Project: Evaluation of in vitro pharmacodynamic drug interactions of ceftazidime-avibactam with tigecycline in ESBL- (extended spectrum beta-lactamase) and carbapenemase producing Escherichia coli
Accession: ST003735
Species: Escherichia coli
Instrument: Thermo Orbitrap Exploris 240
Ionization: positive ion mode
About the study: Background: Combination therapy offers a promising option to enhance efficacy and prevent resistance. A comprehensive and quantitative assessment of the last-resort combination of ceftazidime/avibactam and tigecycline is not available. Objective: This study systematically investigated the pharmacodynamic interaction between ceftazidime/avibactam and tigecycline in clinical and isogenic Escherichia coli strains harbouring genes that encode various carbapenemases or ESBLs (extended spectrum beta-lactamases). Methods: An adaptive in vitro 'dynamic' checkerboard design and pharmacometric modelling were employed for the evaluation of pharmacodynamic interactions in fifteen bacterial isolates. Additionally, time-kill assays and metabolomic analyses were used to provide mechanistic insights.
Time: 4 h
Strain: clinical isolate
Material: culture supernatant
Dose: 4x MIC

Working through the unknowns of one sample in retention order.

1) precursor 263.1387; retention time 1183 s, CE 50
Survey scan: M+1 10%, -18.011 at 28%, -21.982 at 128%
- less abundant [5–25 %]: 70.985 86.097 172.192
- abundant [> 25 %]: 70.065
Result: Likely formula C14H18N2O3 ([M+H]+, ion C14H19N2O3+). A better scan would help confirm this.
Structure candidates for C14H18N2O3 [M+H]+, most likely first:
- Prolylyphenylalanine, O=C(O)C(Cc1ccccc1)NC(=O)C1CCCN1: 10%
- not listed: 90%
Peak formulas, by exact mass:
- 70.065 C4H8N+
- 86.097 C5H12N+

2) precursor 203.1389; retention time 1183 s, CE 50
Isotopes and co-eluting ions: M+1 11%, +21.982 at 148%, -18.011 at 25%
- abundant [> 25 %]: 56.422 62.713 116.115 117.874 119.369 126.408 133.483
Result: The ion is C9H19N2O3+. A better scan would help confirm this. Some main peaks are unassigned, so the spectrum may be mixed.

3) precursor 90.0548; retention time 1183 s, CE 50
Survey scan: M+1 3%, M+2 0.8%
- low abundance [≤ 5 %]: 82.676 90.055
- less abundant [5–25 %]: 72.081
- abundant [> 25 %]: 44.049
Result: Tentatively Alanine, CC(N)C(=O)O (C3H7NO2, [M+H]+). Class: Carboxylic acids and derivatives.
Structure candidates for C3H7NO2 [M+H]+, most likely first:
- Alanine, CC(N)C(=O)O: 51%
- Sarcosine, CNCC(=O)O: 13%
- not listed: 36%
Peak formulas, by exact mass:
- 44.049 C2H6N+
- 90.055 precursor

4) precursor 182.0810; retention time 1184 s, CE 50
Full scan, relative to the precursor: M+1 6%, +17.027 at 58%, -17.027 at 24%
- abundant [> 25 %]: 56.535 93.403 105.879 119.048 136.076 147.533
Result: Likely formula C9H11NO3 ([M+H]+, ion C9H12NO3+). Some main peaks are unassigned, so the spectrum may be mixed.

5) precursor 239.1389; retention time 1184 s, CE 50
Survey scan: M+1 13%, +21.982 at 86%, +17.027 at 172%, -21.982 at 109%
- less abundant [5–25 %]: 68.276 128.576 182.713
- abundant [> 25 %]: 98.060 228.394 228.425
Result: The ion is C12H19N2O3+. A better scan would help confirm this. Some main peaks are unassigned, so the spectrum may be mixed.

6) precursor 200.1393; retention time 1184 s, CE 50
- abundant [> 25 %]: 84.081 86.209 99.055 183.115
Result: The ion is C9H18N3O2+. The spectrum may be mixed.
Structure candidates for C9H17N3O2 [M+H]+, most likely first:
- 3-(4-aminobutyl)-6-methylpiperazine-2,5-dione, CC1NC(=O)C(CCCCN)NC1=O: 15%
- not listed: 85%
Peak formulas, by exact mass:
- 84.081 C5H10N+
- 99.055 C4H7N2O+

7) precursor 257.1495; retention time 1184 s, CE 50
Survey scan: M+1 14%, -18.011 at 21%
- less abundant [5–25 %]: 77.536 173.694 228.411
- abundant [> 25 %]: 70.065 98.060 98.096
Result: The ion is C12H21N2O4+.
Peak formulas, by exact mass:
- 70.065 C4H8N+
- 98.060 C5H8NO+
- 98.096 C6H12N+

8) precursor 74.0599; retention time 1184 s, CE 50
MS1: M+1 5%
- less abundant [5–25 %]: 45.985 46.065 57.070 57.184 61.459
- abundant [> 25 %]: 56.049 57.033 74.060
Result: Likely formula C3H7NO ([M+H]+, ion C3H8NO+).
Structure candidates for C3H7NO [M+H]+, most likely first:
- Aminoacetone, CC(=O)CN: 39%
- Propanamide, CCC(N)=O: 9%
- 2-aminoprop-2-en-1-ol, C=C(N)CO: 3%
- not listed: 49%
Peak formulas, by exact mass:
- 46.065 C2H8N+
- 56.049 C3H6N+
- 57.033 C3H5O+
- 74.060 precursor

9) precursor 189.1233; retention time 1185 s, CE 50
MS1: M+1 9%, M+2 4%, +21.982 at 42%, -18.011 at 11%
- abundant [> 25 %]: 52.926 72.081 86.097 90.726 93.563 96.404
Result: The ion is C8H17N2O3+. Some main peaks are unassigned, so the spectrum may be mixed.

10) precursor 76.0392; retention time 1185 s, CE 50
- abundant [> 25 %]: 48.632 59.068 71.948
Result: The ion is C2H6NO2+. A better scan would help confirm this. Some main peaks are unassigned, so the spectrum may be mixed.

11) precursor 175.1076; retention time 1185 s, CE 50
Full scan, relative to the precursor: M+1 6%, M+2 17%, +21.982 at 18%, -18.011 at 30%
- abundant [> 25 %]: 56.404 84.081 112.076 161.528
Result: The ion is C7H15N2O3+. Class: Carboxylic acids and derivatives.
Structure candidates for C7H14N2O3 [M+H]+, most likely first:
- N-epsilon-Formyl-L-lysine, NC(CCCCNC=O)C(=O)O: 12%
- not listed: 88%
Peak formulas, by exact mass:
- 84.081 C5H10N+
- 112.076 C6H10NO+

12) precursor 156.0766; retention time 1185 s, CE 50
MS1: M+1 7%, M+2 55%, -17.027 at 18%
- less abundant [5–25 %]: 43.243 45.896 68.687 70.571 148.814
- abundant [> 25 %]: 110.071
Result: The ion is C6H10N3O2+. A better scan would help confirm this. Some main peaks are unassigned, so the spectrum may be mixed.

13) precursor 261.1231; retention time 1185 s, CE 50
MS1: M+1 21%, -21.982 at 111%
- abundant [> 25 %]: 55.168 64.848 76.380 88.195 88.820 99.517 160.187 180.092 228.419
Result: The ion is C14H17N2O3+. A better scan would help confirm this. Some main peaks are unassigned, so the spectrum may be mixed.

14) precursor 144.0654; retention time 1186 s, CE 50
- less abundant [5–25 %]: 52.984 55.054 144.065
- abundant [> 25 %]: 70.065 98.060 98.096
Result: Likely formula C6H9NO3 ([M+H]+, ion C6H10NO3+). The spectrum may be mixed.
Peak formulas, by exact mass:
- 55.054 C4H7+
- 70.065 C4H8N+
- 98.060 C5H8NO+
- 144.065 precursor

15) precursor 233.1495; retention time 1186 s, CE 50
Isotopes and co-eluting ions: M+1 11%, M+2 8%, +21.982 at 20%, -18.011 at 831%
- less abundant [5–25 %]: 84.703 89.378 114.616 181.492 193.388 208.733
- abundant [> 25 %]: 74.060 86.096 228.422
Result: Likely formula C10H20N2O4 ([M+H]+, ion C10H21N2O4+). Some main peaks are unassigned, so the spectrum may be mixed.

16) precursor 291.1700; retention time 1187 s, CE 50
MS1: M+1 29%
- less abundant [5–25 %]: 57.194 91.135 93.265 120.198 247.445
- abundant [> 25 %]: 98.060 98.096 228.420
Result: Likely formula C16H22N2O3 ([M+H]+, ion C16H23N2O3+). Class: Benzene and substituted derivatives.
Structure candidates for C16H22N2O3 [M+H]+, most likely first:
- ethyl piperidinoacetylaminobenzoate, CCOC(=O)c1ccc(NC(=O)CN2CCCCC2)cc1: 38%
- not listed: 62%
Peak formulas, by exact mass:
- 98.060 C5H8NO+
- 98.096 C6H12N+

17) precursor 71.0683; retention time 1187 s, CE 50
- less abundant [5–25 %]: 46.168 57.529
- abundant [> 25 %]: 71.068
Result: The ion is C4H8N+. What was isolated is the M+1 isotope of that ion.

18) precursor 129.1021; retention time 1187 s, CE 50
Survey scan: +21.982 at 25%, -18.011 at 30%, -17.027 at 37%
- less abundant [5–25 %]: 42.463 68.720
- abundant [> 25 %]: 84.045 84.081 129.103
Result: Likely formula C6H12N2O ([M+H]+, ion C6H13N2O+).
Peak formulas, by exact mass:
- 84.045 C4H6NO+
- 84.081 C5H10N+
- 129.103 precursor

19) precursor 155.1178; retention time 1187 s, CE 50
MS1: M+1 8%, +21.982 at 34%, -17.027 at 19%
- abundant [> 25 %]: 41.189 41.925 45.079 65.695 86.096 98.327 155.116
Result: The ion is C8H15N2O+. A better scan would help confirm this. Some main peaks are unassigned, so the spectrum may be mixed.
